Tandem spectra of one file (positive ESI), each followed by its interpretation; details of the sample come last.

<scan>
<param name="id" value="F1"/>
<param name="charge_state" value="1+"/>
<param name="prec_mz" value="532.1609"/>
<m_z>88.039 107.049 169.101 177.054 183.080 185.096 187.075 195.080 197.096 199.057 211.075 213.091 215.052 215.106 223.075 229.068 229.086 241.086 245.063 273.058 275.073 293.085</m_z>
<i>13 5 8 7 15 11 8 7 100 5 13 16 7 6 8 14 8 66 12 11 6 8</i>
<ion>"C3H6NO2+" "C7H7O+" "C13H13+" "C10H9O3+" "C13H11O+" "C13H13O+" "C12H11O2+" "C14H11O+" "C14H13O+" "C13H11S+" "C14H11O2+" "C14H13O2+" "C13H11OS+" "C14H15O2+" "C15H11O2+" "C14H13OS+" "C14H13O3+" "C15H13O3+" "C14H13O2S+" "C15H13O3S+" "C15H15O3S+" "C15H17O4S+"</ion>
</scan>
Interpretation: Tentative composition C26H30NO9S+. tR 3.5 min.

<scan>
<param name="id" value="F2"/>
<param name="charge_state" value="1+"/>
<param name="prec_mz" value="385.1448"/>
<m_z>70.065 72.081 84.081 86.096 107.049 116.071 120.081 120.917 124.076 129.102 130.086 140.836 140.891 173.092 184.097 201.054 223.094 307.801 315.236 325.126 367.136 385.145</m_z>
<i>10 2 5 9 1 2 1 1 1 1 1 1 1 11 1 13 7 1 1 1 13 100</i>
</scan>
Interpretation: Mass differences fit H2O to 367.136, C6H10O5 to 223.094. Candidate ion formulas, none certain: C14H21N6O7+, score 0.77. The first would be C14H20N6O7 as [M+H]+. If C14H21N6O7+: assigned ions: 367.136 C14H19N6O6+, 325.126 C12H17N6O5+, 223.094 C8H11N6O2+, 184.097 C9H14NO3+, 173.092 C7H13N2O3+, 130.086 C6H12NO2+, 129.102 C6H13N2O+, 124.076 C7H10NO+, 120.081 C8H10N+, 116.071 C5H10NO2+, 107.049 C7H7O+, 86.096 C5H12N+, 84.081 C5H10N+, 72.081 C4H10N+, 70.065 C4H8N+. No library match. tR 3.5 min.

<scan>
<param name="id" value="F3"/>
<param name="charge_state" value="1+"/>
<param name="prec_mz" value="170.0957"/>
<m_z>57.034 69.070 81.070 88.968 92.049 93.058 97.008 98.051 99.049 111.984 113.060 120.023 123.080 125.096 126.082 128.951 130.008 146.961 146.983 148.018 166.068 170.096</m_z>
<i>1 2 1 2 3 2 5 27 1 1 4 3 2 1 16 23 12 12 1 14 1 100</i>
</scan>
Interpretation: Tentative composition C12H12N+. This scan alone may not settle the call. Some main peaks are unassigned, so the spectrum may be mixed. tR 3.5 min.

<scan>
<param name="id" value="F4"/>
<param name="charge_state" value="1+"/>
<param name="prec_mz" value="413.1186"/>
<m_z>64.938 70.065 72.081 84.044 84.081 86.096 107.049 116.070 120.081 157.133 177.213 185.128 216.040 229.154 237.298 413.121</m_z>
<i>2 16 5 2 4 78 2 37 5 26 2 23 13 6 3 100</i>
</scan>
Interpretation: Low-mass fragments fit 157.133 C8H17N2O+, 120.081 C8H10N+, 116.070 C5H10NO2+, 86.096 C5H12N+, 84.081 C5H10N+, 72.081 C4H10N+, 70.065 C4H8N+. Often a marker: 86.096 (leucine or isoleucine immonium), 70.065 (proline immonium); isomers are possible. Candidate ion formulas, none certain: C18H17N6O6+, score 0.44; C17H21N2O10+, score 0.12. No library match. tR 3.5 min.

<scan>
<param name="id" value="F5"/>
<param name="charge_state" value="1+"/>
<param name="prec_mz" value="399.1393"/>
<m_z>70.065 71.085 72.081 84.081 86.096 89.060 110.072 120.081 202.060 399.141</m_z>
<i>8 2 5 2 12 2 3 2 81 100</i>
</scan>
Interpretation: Low-mass fragments fit 86.096 C5H12N+, 72.081 C4H10N+, 70.065 C4H8N+. Often a marker: 86.096 (leucine or isoleucine immonium); isomers are possible. Formula: undetermined. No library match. tR 3.5 min.

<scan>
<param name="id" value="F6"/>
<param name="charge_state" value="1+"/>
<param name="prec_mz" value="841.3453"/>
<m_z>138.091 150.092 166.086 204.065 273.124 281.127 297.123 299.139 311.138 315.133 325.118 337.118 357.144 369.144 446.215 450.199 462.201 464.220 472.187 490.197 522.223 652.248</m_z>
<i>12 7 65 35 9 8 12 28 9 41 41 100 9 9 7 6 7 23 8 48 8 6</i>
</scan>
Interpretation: Low-mass fragments fit 150.092 C9H12NO+, 138.091 C8H12NO+. Formula: undetermined. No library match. tR 3.6 min.

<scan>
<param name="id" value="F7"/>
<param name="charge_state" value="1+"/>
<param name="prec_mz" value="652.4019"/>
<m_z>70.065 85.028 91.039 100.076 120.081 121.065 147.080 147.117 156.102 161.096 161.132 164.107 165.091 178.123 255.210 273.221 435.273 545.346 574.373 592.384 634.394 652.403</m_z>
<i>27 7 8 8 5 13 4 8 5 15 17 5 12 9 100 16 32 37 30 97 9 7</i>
<ion>"C4H8N+" "C4H5O2+" "C3H7O3+" "C5H10NO+" "C8H10N+" "C8H9O+" "C10H11O+" "C11H15+" "C8H14NO2+" "C11H13O+" "C12H17+" "C10H14NO+" "C10H13O2+" "C11H16NO+" "C19H27+" "C19H29O+" "C25H39O6+" "C32H49O7+" "C33H52NO7+ loss of C2H6O3" "C33H54NO8+ loss of C2H4O2" "C35H56NO9+ loss of H2O" "C35H58NO10+ (precursor)"</ion>
</scan>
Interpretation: Tentative composition C35H58NO10+. tR 3.6 min.

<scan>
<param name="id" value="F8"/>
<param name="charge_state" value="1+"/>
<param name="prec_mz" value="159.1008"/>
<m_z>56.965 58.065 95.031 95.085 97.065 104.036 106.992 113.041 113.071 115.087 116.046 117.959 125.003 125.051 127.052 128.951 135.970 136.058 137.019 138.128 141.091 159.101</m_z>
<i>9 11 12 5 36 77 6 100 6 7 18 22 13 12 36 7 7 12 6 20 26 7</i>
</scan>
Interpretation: Ion C8H15O3+, likely [M+H]+ of C8H14O3; structure open. Some main peaks are unassigned, so the spectrum may be mixed. tR 3.6 min.

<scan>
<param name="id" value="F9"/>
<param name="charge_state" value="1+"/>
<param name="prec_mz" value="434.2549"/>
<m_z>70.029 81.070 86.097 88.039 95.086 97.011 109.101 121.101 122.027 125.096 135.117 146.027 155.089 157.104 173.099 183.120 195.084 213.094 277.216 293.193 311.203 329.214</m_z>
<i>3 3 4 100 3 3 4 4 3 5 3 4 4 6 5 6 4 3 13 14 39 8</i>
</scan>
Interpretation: Candidate ion formulas, none certain: C21H40NO6S+, score 0.84. If C21H40NO6S+: fragments: 329.214 C18H33O3S+, 311.203 C18H31O2S+, 293.193 C18H29OS+, 277.216 C18H29O2+, 195.084 C11H15OS+, 183.120 C11H19S+, 173.099 C9H17OS+, 157.104 C9H17S+, 125.096 C8H13O+, 88.039 C3H6NO2+. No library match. tR 3.6 min.

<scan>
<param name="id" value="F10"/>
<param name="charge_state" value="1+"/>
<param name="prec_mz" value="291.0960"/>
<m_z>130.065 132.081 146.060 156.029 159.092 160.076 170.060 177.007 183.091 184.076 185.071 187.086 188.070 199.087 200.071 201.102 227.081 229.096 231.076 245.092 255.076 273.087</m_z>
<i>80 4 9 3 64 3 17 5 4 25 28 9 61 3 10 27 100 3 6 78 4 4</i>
<ion>"C9H8N+" "C9H10N+" "C9H8NO+" "" "C10H11N2+" "" "C11H8NO+" "" "" "C12H10NO+" "C11H9N2O+" "C11H11N2O+" "C11H10NO2+" "" "C12H10NO2+ loss of C2H5NO3" "C12H13N2O+ loss of C2H2O4" "C13H11N2O2+ loss of CH2O2 + H2O" "" "C12H11N2O3+ loss of C2H4O2" "C13H13N2O3+ loss of CH2O2" "" ""</ion>
</scan>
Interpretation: [M+H]+ of C14H14N2O5; best candidate, uncertain: Malonyltryptophan, O=C(O)CC(=O)NC(Cc1c[nH]c2ccccc12)C(=O)O. tR 3.6 min.
Possible structures for C14H14N2O5 [M+H]+ (probability): Malonyltryptophan, O=C(O)CC(=O)NC(Cc1c[nH]c2ccccc12)C(=O)O (0.68); other (0.32)

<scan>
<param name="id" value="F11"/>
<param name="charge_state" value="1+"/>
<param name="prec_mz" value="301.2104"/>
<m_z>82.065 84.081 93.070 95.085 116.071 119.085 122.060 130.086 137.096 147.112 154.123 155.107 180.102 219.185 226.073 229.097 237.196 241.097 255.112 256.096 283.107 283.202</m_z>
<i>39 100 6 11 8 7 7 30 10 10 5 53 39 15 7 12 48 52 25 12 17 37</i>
<ion>"C5H8N+" "C5H10N+" "C7H9+" "C7H11+" "C5H10NO2+" "C9H11+" "C7H8NO+" "C6H12NO2+" "C9H13O+" "C6H15N2O2+" "C9H16NO+" "C9H15O2+" "" "C14H23N2+ loss of CH6O4" "" "" "C14H25N2O+ loss of CH2O2 + H2O" "" "" "" "" "C15H27N2O3+ loss of H2O"</ion>
</scan>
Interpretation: Ion C15H29N2O4+, likely [M+H]+ of C15H28N2O4; structure open. Class: Carboxylic acids and derivatives. tR 3.6 min.

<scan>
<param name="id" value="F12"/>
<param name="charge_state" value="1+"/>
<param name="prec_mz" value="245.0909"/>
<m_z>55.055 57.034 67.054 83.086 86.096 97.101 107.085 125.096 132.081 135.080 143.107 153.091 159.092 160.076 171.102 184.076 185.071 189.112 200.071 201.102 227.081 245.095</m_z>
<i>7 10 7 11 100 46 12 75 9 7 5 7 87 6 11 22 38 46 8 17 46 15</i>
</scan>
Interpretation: Tentative composition C13H13N2O3+. tR 3.6 min.

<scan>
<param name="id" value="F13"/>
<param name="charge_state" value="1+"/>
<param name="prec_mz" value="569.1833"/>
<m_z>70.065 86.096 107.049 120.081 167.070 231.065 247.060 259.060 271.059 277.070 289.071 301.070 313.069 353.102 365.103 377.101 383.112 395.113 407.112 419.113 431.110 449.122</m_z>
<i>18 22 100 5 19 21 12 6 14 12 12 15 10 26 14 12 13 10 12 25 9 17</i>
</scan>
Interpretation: Low-mass fragments fit 120.081 C8H10N+, 107.049 C7H7O+, 86.096 C5H12N+, 70.065 C4H8N+. Often a marker: 86.096 (leucine or isoleucine immonium), 70.065 (proline immonium); isomers are possible. Formula: undetermined. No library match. tR 3.6 min.

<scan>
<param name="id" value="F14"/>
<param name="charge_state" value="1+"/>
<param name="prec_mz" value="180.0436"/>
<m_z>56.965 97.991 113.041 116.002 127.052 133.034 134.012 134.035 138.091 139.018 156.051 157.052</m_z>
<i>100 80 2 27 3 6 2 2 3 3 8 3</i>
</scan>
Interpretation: Probably not a sample metabolite as such: calcium adduct ion, CaC6H10N3O+. tR 3.7 min.

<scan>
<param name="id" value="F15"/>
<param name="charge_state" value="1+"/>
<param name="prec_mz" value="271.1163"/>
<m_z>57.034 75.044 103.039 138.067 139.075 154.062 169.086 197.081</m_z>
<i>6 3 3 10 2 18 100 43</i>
<ion>"C3H5O+" "" "" "C8H10O2+•" "" "C8H10O3+•" "C9H13O3+" "C10H13O4+ loss of C3H6O2"</ion>
</scan>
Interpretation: [M+H]+ of C13H18O6; best candidate, uncertain: [2-(3,4,5-trimethoxyphenyl)-1,3-dioxolan-4-yl]methanol, COc1cc(C2OCC(CO)O2)cc(OC)c1OC. tR 3.7 min.
Possible structures for C13H18O6 [M+H]+ (probability): [2-(3,4,5-trimethoxyphenyl)-1,3-dioxolan-4-yl]methanol, COc1cc(C2OCC(CO)O2)cc(OC)c1OC (0.56); other (0.44)

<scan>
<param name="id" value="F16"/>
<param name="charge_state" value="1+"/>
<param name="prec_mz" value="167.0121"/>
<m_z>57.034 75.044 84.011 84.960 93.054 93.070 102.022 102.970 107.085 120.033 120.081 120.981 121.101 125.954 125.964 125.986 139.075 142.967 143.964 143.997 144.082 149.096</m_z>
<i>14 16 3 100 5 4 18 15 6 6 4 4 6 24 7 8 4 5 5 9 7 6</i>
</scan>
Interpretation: Probably not a sample metabolite as such: calcium adduct ion, CaC5H7N2O2+. tR 3.7 min.

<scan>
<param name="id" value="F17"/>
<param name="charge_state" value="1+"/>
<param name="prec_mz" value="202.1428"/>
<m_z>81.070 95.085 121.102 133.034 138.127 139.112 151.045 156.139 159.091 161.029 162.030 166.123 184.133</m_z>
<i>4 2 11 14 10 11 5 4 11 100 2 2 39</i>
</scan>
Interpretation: Ion C10H20NO3+, likely [M+H]+ of C10H19NO3; structure open. Some main peaks are unassigned, so the spectrum may be mixed. tR 3.7 min.

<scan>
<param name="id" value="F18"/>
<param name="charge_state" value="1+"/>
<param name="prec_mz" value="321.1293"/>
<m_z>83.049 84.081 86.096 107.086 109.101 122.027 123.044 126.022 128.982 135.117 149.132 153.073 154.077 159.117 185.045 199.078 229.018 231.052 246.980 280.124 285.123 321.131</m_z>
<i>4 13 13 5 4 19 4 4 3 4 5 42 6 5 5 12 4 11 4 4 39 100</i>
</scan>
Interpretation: Low-mass fragments fit 159.117 C12H15+, 149.132 C11H17+, 135.117 C10H15+, 123.044 C7H7O2+, 109.101 C8H13+, 107.086 C8H11+, 86.096 C5H12N+, 84.081 C5H10N+, 83.049 C5H7O+. Often a marker: 86.096 (leucine or isoleucine immonium), 84.081 (lysine or pipecolate immonium); isomers are possible. Formula: undetermined. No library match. tR 3.7 min.

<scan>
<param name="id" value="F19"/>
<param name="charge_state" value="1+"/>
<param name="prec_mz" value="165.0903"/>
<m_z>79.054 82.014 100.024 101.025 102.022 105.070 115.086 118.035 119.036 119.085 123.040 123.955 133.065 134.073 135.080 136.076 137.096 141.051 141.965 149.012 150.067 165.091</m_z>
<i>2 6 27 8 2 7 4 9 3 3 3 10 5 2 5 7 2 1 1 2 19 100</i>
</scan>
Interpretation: The ion is C10H13O2+. This scan alone may not settle the call. tR 3.7 min.

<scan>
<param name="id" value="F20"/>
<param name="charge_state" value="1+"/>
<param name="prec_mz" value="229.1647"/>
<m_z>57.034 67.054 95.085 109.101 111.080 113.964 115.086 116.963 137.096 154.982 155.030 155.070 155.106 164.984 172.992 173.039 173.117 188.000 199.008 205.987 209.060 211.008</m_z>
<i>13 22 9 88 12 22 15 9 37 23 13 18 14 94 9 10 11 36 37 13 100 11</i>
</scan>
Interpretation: The ion is C10H21N4O2+. This scan alone may not settle the call. tR 3.8 min.

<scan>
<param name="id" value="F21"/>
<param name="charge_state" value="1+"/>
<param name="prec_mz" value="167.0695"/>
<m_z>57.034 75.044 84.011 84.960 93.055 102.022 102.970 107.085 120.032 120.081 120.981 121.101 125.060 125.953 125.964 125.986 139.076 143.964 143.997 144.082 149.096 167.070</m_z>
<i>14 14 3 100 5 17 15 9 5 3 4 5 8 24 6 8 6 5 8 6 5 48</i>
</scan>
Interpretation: Ion C9H11O3+, likely [M+H]+ of C9H10O3; structure open. Some main peaks are unassigned, so the spectrum may be mixed. tR 3.8 min.

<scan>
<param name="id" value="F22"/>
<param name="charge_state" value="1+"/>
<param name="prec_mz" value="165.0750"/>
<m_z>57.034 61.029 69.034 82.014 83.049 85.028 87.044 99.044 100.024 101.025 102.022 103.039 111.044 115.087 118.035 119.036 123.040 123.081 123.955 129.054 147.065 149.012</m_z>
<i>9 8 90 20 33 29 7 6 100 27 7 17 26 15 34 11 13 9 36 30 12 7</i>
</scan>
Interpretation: Ion C6H13O5+, likely [M+H]+ of C6H12O5; structure open. Some main peaks are unassigned, so the spectrum may be mixed. tR 3.8 min.

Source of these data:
Source: Ursus thibetanus
MS platform: Q Exactive
Study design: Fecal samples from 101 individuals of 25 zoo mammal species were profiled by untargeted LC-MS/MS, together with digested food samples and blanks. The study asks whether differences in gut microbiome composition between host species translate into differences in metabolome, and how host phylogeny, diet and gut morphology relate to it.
Material: feces
Method: LC-MS/MS, Q Exactive, DDA
Extract: 50% methanol
Project: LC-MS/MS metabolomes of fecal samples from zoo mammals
Keywords: Feces
